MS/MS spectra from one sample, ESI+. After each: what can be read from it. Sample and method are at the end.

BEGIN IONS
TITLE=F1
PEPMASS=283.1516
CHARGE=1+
283.151 999 C13H24NaO5+ precursor
266.145 43
265.141 248 C13H22NaO4+
249.148 7
247.132 17
225.110 18 C10H18NaO4+
209.117 10
207.102 8
205.122 11 C13H17O2+
187.111 6
183.102 8
167.107 8
165.090 9
149.096 9
125.060 7
123.080 12 C8H11O+
109.065 9
107.086 6
101.060 6
99.045 25 C5H7O2+
95.086 9
95.050 7
END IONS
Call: Ion C13H24NaO5+, likely [M+Na]+ of C13H24O5; structure open. Eluted at 2.0 min.

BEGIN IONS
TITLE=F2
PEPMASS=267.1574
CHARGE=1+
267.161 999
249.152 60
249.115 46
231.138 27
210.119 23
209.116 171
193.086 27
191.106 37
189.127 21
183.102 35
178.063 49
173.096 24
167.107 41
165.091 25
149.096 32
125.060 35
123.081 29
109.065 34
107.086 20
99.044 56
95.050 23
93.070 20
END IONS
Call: Losses from the precursor: 2 H2O to 231.138. Fragments with one fitting formula: 149.096 C10H13O+, 125.060 C7H9O2+, 123.081 C8H11O+, 109.065 C7H9O+, 99.044 C5H7O2+. Eluted at 2.0 min.

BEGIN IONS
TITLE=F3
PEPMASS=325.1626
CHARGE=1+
325.162 999 C15H26NaO6+ precursor
309.167 18
308.155 28
307.152 135 C15H24NaO5+
307.122 6
289.145 8
281.141 11
267.125 15
265.141 17 C13H22NaO4+
211.078 8
191.082 42
181.087 6 C10H13O3+
181.050 38
151.041 14
135.082 5
125.098 12
123.082 9
109.066 13
107.087 9
99.044 17 C5H7O2+
95.051 13
81.035 9
END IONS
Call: Ion C15H26NaO6+, likely [M+Na]+ of C15H26O6; structure open. A better scan would help confirm this. Eluted at 2.0 min.

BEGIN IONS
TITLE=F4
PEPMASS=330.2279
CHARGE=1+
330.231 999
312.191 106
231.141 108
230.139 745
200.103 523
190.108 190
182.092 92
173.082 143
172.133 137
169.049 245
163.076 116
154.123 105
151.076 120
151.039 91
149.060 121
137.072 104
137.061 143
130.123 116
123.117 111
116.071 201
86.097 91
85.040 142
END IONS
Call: Fragments with one fitting formula: 173.082 C9H9N4+, 172.133 C9H18NO2+, 154.123 C9H16NO+, 130.123 C7H16NO+, 123.117 C9H15+, 116.071 C5H10NO2+, 86.097 C5H12N+, 85.040 C3H5N2O+. Eluted at 2.1 min.

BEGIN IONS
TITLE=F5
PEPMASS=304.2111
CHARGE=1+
243.159 503 C13H23O4+
241.143 389 C13H21O4+
225.148 684 C13H21O3+
223.132 328 C13H19O3+
207.138 999 C13H19O2+
205.126 148
181.052 121
153.091 196 C9H13O2+
151.039 172 C8H7O3+
149.098 352
143.107 264 C8H15O2+
141.093 123
139.039 271 C7H7O3+
137.060 289 C8H9O2+
125.096 187 C8H13O+
123.081 182 C8H11O+
123.044 231 C7H7O2+
121.103 119
109.066 136
101.060 299 C5H9O2+
99.045 413 C5H7O2+
95.050 202 C6H7O+
END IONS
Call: Ion formula probably C15H30NO5+. A better scan would help confirm this. Eluted at 2.1 min.

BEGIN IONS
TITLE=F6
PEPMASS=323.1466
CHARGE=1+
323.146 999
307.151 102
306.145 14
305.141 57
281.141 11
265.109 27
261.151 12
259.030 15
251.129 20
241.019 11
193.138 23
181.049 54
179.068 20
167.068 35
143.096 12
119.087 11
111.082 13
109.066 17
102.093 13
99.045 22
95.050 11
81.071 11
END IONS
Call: Ion formula C15H24NaO6+; adduct and structure open. A better scan would help confirm this. Eluted at 2.1 min.

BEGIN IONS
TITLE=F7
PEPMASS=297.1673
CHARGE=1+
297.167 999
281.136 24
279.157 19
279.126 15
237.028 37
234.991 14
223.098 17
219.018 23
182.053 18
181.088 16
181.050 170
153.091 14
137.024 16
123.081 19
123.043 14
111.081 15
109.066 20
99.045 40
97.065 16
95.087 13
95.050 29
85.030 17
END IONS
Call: Ion formula probably C14H26NaO5+. The call may need more than this one scan. Eluted at 2.1 min.

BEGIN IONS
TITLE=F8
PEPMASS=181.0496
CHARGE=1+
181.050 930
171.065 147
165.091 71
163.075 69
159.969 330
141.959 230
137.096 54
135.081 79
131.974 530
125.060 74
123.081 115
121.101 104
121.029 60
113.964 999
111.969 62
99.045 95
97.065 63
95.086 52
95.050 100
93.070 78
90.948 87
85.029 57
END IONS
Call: Ion formula C9H9O4+; adduct and structure open. Some main peaks are unassigned, so the spectrum may be mixed. Eluted at 2.1 min.

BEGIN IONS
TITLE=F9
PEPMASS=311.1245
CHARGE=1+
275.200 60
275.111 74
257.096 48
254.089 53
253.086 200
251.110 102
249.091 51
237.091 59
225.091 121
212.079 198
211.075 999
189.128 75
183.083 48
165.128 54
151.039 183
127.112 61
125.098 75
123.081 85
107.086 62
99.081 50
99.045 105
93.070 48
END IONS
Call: Fragments with one fitting formula: 165.128 C11H17O+, 127.112 C8H15O+, 123.081 C8H11O+, 107.086 C8H11+, 99.081 C6H11O+, 99.045 C5H7O2+. Eluted at 2.2 min.

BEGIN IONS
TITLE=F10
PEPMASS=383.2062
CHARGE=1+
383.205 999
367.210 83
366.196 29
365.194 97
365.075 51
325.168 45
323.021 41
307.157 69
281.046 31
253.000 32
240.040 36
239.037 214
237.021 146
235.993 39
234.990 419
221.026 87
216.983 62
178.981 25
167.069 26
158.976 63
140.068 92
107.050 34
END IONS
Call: Ion formula probably C20H31O7+. A better scan would help confirm this. Eluted at 2.2 min.

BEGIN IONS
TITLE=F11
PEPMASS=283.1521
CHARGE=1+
283.152 999 C13H24NaO5+ precursor
266.145 46
265.141 233 C13H22NaO4+
247.133 45
231.102 13
229.123 14
225.110 56 C10H18NaO4+
223.132 13
207.102 24
205.123 24 C13H17O2+
201.128 14
189.091 23
187.112 18 C13H15O+
165.091 14 C10H13O2+
161.096 13 C11H13O+
127.076 13 C7H11O2+
125.060 18 C7H9O2+
123.081 24 C8H11O+
109.065 20 C7H9O+
99.081 13 C6H11O+
99.044 46 C5H7O2+
95.050 30 C6H7O+
END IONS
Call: Ion C13H24NaO5+, likely [M+Na]+ of C13H24O5; structure open. A better scan would help confirm this. Eluted at 2.2 min.

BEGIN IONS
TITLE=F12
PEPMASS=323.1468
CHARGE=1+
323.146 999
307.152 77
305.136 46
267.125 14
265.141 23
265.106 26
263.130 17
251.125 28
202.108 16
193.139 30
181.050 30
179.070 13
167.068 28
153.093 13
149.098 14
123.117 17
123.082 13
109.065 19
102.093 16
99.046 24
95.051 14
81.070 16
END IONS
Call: Ion formula C15H24NaO6+; adduct and structure open. A better scan would help confirm this. Eluted at 2.2 min.

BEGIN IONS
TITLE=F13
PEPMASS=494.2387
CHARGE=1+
437.235 81
298.151 145
297.148 716 C19H21O3+
280.141 264
279.138 999
267.157 160
253.122 56
237.091 182 C16H13O2+
225.091 143 C15H13O2+
211.075 201 C14H11O2+
199.075 65 C13H11O2+
191.107 60 C12H15O2+
185.083 123 C12H11NO+•
180.087 60 C6H14NO5+
177.091 166 C11H13O2+
145.050 113 C6H9O4+
133.065 410 C9H9O+
131.049 123 C9H7O+
127.039 93 C6H7O3+
107.050 182 C7H7O+
97.029 87 C5H5O2+
85.029 299 C4H5O2+
END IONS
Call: Ion C25H36NO9+, likely [M+NH4]+ of C25H32O9; structure open. Eluted at 2.3 min.

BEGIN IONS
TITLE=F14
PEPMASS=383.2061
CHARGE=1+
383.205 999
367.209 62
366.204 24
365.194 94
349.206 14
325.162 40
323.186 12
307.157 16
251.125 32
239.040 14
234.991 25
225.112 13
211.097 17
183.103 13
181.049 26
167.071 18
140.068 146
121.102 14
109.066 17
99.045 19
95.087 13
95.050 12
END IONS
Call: Ion formula probably C20H31O7+. A better scan would help confirm this. Eluted at 2.3 min.

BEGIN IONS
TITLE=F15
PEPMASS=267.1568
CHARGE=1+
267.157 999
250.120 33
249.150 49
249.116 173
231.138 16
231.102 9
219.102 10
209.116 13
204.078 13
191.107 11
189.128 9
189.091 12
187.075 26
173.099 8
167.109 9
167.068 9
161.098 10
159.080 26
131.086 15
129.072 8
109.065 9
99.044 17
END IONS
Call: Ion formula probably C13H24NaO4+. The call may need more than this one scan. Eluted at 2.3 min.

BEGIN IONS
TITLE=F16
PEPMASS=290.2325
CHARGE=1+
255.122 132
237.112 190
227.168 93
210.157 102
209.154 524 C13H21O2+
195.102 130
181.050 242
165.055 176
153.091 149 C9H13O2+
151.112 96 C10H15O+
151.039 195
147.044 154
139.039 999
133.102 94 C10H13+
127.076 522 C7H11O2+
125.096 108 C8H13O+
123.081 151 C8H11O+
123.044 501 C7H7O2+
109.065 120 C7H9O+
99.045 221 C5H7O2+
95.050 91 C6H7O+
83.050 116 C5H7O+
END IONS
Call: Ion formula probably C15H32NO4+. A better scan would help confirm this. Eluted at 2.3 min.

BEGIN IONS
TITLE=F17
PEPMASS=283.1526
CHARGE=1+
283.151 999 C13H24NaO5+ precursor
265.142 168 C13H22NaO4+
247.137 46
225.110 88 C10H18NaO4+
223.136 34
207.102 29
205.122 29 C13H17O2+
196.074 30
183.102 33 C10H15O3+
165.091 37 C10H13O2+
153.091 59 C9H13O2+
139.075 59 C8H11O2+
125.060 27 C7H9O2+
123.081 42 C8H11O+
121.065 31 C8H9O+
111.081 35 C7H11O+
109.065 50 C7H9O+
101.060 30 C5H9O2+
99.045 90 C5H7O2+
95.086 28 C7H11+
95.050 139 C6H7O+
93.070 33 C7H9+
END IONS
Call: Ion formula probably C13H24NaO5+. A better scan would help confirm this. Eluted at 2.3 min.

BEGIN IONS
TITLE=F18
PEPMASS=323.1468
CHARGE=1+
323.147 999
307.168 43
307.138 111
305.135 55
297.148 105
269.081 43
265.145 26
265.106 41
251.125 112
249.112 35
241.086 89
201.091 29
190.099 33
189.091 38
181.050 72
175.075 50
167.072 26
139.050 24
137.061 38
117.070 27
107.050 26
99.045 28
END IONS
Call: Ion formula probably C15H24NaO6+. A better scan would help confirm this. Eluted at 2.3 min.

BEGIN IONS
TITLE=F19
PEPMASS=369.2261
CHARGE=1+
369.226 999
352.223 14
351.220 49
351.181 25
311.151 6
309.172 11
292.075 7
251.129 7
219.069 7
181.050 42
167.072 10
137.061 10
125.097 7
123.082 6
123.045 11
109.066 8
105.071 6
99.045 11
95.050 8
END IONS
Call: Ion formula probably C20H33O6+. A better scan would help confirm this. Eluted at 2.3 min.

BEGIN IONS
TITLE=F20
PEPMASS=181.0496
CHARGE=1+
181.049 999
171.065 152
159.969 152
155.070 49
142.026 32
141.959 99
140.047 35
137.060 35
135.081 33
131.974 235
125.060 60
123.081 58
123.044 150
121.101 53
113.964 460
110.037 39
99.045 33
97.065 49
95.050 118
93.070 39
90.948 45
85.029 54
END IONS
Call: Ion formula C9H9O4+; adduct and structure open. May be an in-source fragment. Eluted at 2.4 min.

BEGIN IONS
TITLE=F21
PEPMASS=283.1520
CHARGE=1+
283.151 999 C13H24NaO5+ precursor
266.146 77
265.142 278 C13H22NaO4+
252.129 130
251.125 714 C12H20NaO4+
247.133 103
225.111 150 C10H18NaO4+
211.099 64
207.101 65
183.102 90 C10H15O3+
167.069 68 C7H12NaO3+
165.090 149
139.076 71 C8H11O2+
127.112 73 C8H15O+
125.096 65 C8H13O+
123.082 92
123.044 259 C7H7O2+
121.029 210 C7H5O2+
109.065 88 C7H9O+
101.060 65 C5H9O2+
99.046 181
95.050 115 C6H7O+
END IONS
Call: Ion formula probably C13H24NaO5+. A better scan would help confirm this. Eluted at 2.4 min.

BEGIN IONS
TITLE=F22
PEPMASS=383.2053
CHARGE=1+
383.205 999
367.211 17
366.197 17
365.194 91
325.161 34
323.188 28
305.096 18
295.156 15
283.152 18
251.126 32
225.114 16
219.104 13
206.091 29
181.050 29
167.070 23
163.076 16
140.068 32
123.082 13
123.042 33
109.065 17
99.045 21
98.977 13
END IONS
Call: Ion C18H32NaO7+, likely [M+Na]+ of C18H32O7; structure open. Eluted at 2.4 min.

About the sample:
Listed for the study as a whole: Homo sapiens, environmental samples
MS platform: Orbitrap (Q-Exactive)
Preparation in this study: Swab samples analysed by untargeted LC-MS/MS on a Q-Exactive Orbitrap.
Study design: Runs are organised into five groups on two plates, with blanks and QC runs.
Sample metadata: material: swab
Repository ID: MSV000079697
